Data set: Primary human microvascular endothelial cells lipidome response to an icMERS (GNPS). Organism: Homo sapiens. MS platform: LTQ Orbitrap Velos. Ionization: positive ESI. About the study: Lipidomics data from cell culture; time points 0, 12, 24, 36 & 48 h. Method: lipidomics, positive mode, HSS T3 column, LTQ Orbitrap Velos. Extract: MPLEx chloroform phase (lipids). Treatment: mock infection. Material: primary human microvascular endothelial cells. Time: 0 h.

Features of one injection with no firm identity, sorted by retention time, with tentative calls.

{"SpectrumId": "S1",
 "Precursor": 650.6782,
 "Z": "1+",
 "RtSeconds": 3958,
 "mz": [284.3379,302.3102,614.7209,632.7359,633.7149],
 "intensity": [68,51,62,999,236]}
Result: Likely inorganic or metal-containing ion. Confidence 0.80.

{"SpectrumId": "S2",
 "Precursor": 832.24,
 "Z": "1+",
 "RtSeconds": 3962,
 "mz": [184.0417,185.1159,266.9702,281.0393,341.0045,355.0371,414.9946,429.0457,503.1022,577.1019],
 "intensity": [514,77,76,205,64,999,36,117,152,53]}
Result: Likely siloxane background ion. A better scan would help confirm this. Confidence 0.93.

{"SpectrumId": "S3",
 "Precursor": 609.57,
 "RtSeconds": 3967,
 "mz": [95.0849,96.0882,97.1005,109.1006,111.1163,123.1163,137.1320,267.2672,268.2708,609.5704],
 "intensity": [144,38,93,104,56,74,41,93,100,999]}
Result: Small ions: 137.1320 C10H17+, 123.1163 C9H15+, 111.1163 C8H15+, 109.1006 C8H13+, 97.1005 C7H13+, 95.0849 C7H11+. No formula scored well. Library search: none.

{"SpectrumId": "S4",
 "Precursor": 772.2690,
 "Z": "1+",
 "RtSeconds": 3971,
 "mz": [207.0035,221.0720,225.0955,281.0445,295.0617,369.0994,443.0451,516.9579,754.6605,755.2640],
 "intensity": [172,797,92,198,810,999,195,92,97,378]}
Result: Likely siloxane background ion. A better scan would help confirm this. Confidence 0.93.

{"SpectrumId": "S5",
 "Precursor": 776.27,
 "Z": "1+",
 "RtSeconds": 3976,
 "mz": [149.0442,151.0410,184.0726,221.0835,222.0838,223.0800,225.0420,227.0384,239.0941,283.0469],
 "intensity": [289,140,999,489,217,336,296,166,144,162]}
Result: Likely siloxane background ion. A better scan would help confirm this. Confidence 0.87.

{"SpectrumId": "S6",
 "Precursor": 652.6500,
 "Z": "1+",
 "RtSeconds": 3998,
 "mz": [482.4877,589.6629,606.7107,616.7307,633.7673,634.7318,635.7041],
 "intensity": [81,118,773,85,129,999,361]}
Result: Likely inorganic or metal-containing ion. Confidence 0.65.

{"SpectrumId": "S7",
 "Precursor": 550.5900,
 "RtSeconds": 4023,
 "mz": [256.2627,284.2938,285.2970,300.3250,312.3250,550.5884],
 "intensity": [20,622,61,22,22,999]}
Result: No formula scored well. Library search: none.

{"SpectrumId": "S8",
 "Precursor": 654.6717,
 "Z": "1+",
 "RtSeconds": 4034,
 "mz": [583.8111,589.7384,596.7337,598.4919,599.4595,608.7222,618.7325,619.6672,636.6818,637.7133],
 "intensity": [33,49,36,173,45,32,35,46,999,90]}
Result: Likely inorganic or metal-containing ion. Confidence 0.65.

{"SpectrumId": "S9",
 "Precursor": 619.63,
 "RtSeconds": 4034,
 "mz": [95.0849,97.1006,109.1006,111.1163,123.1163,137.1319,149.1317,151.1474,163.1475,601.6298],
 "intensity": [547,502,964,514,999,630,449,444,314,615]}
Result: Small ions: 163.1475 C12H19+, 151.1474 C11H19+, 149.1317 C11H17+, 137.1319 C10H17+, 123.1163 C9H15+, 111.1163 C8H15+, 109.1006 C8H13+, 97.1006 C7H13+, 95.0849 C7H11+. No formula scored well. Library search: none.

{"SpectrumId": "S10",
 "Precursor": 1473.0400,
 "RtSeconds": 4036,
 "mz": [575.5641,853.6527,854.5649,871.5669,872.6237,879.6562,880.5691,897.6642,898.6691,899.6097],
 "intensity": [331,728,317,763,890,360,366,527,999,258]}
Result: Best ion formula, uncertain: C81H150NO17P2+. The selected precursor is its M+2 isotope peak.

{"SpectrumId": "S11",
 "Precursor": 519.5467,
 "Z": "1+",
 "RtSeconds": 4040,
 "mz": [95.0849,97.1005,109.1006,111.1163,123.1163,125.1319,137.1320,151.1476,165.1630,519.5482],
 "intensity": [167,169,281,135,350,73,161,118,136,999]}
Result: Small ions: 165.1630 C12H21+, 151.1476 C11H19+, 137.1320 C10H17+, 125.1319 C9H17+, 123.1163 C9H15+, 111.1163 C8H15+, 109.1006 C8H13+, 97.1005 C7H13+, 95.0849 C7H11+. No formula scored well. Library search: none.

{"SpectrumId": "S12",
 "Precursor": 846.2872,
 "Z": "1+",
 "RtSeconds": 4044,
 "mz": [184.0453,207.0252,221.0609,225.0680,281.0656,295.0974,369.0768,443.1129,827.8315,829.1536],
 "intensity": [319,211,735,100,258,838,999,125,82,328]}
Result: Likely siloxane background ion. A better scan would help confirm this. Confidence 0.93.

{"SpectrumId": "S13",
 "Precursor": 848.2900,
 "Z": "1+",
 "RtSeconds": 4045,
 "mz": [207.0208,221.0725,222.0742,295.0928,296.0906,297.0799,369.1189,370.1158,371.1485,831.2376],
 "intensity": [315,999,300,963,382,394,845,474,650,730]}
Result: Likely siloxane background ion. A better scan would help confirm this. Confidence 0.93.

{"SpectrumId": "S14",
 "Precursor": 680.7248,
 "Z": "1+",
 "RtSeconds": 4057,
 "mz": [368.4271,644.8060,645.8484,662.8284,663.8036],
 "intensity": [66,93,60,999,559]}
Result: Likely inorganic or metal-containing ion. Confidence 0.65.

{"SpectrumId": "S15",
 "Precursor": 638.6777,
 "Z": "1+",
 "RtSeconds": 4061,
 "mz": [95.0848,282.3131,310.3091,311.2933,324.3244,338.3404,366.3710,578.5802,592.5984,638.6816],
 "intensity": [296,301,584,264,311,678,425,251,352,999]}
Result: Small ions: 95.0848 C7H11+. No formula scored well. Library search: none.

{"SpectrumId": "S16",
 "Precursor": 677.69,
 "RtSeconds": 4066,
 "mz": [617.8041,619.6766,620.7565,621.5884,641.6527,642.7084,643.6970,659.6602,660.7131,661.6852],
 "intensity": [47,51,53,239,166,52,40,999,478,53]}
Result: Likely inorganic or metal-containing ion. Confidence 0.65.

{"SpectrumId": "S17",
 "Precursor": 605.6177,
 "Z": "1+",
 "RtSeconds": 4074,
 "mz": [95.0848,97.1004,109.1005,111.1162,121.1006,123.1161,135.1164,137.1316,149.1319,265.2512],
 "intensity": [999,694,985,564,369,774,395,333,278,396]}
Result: Small ions: 149.1319 C11H17+, 137.1316 C10H17+, 135.1164 C10H15+, 123.1161 C9H15+, 121.1006 C9H13+, 111.1162 C8H15+, 109.1005 C8H13+, 97.1004 C7H13+, 95.0848 C7H11+. No formula scored well. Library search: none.

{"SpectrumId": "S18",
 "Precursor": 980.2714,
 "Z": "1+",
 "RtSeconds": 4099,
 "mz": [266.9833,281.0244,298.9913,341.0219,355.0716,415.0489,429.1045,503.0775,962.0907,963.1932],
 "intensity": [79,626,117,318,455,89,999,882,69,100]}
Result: Likely siloxane background ion. A better scan would help confirm this. Confidence 0.93.

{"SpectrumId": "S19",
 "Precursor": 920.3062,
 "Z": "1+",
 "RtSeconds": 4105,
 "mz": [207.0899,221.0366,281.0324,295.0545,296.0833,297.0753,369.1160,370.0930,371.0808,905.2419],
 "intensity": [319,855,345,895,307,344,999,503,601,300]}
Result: Likely siloxane background ion. A better scan would help confirm this. Confidence 0.93.

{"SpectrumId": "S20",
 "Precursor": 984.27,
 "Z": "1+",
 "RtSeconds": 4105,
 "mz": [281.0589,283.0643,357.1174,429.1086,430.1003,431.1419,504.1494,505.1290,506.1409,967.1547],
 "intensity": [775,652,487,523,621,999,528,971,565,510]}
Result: Likely siloxane background ion. A better scan would help confirm this. Confidence 0.93.

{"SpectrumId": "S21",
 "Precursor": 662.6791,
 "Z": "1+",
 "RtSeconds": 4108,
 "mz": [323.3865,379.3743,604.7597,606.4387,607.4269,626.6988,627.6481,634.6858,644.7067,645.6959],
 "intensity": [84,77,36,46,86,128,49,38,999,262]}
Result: Likely inorganic or metal-containing ion. Confidence 0.65.

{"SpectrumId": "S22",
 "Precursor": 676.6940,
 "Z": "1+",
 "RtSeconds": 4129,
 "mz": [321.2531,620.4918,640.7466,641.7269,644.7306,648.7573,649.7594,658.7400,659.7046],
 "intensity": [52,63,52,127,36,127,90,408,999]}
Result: Likely inorganic or metal-containing ion. Confidence 0.65.

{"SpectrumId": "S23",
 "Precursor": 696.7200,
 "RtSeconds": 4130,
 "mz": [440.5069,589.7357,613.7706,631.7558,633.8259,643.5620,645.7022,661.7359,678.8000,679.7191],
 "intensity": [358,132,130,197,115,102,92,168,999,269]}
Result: Likely inorganic or metal-containing ion. Confidence 0.65.

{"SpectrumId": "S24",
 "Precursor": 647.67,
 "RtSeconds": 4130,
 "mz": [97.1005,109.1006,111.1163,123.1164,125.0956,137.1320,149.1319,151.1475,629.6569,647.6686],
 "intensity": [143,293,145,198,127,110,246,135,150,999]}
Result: Small ions: 151.1475 C11H19+, 149.1319 C11H17+, 137.1320 C10H17+, 125.0956 C8H13O+, 123.1164 C9H15+, 111.1163 C8H15+, 109.1006 C8H13+, 97.1005 C7H13+. No formula scored well. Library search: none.

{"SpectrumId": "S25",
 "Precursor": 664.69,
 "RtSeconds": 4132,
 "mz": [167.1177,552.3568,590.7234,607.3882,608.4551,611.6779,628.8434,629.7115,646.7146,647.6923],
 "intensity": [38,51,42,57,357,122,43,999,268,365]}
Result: Likely inorganic or metal-containing ion. Confidence 0.80.

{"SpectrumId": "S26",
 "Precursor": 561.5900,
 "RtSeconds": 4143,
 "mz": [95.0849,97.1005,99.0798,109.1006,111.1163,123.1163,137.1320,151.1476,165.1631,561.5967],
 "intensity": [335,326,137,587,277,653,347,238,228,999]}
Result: Small ions: 165.1631 C12H21+, 151.1476 C11H19+, 137.1320 C10H17+, 123.1163 C9H15+, 111.1163 C8H15+, 109.1006 C8H13+, 99.0798 C6H11O+, 97.1005 C7H13+, 95.0849 C7H11+. No formula scored well. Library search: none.

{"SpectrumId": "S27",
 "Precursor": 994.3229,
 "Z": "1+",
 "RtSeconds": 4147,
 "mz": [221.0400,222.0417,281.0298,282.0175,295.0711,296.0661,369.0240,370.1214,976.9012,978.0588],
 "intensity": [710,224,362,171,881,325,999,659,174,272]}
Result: Likely siloxane background ion. A better scan would help confirm this. Confidence 0.93.

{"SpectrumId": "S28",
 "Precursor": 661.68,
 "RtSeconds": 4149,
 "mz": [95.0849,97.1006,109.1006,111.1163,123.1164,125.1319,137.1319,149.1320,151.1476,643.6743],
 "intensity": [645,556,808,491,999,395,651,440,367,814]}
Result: Small ions: 151.1476 C11H19+, 149.1320 C11H17+, 137.1319 C10H17+, 125.1319 C9H17+, 123.1164 C9H15+, 111.1163 C8H15+, 109.1006 C8H13+, 97.1006 C7H13+, 95.0849 C7H11+. No formula scored well. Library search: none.

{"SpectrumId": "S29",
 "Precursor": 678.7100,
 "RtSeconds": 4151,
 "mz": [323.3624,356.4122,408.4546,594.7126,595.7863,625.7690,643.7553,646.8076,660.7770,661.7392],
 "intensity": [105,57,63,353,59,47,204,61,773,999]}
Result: Likely inorganic or metal-containing ion. Confidence 0.80.

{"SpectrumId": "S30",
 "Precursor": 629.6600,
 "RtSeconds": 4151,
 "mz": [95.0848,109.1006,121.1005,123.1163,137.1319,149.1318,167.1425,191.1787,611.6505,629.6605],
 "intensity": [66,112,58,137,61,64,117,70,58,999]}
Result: Small ions: 167.1425 C11H19O+, 149.1318 C11H17+, 137.1319 C10H17+, 123.1163 C9H15+, 121.1005 C9H13+, 109.1006 C8H13+, 95.0848 C7H11+. No formula scored well. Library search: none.

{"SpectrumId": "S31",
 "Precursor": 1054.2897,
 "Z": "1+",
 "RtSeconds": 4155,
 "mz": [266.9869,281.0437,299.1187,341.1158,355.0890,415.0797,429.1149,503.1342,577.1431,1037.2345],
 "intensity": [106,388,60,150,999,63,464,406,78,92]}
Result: Likely siloxane background ion. A better scan would help confirm this. Confidence 0.93.

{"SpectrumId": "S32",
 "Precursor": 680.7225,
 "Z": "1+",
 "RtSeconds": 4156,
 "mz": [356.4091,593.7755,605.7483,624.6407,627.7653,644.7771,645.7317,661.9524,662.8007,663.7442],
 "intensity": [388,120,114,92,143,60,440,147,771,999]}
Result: Likely inorganic or metal-containing ion. Confidence 0.65.

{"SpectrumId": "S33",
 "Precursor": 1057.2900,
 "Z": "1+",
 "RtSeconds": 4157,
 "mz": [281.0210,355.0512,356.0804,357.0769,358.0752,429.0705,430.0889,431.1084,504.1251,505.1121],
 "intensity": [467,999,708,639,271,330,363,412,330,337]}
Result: Likely siloxane background ion. A better scan would help confirm this. Confidence 0.93.

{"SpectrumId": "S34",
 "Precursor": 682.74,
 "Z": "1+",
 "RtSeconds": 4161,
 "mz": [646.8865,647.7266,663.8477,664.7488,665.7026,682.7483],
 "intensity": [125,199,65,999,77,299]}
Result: Likely inorganic or metal-containing ion. Confidence 0.65.
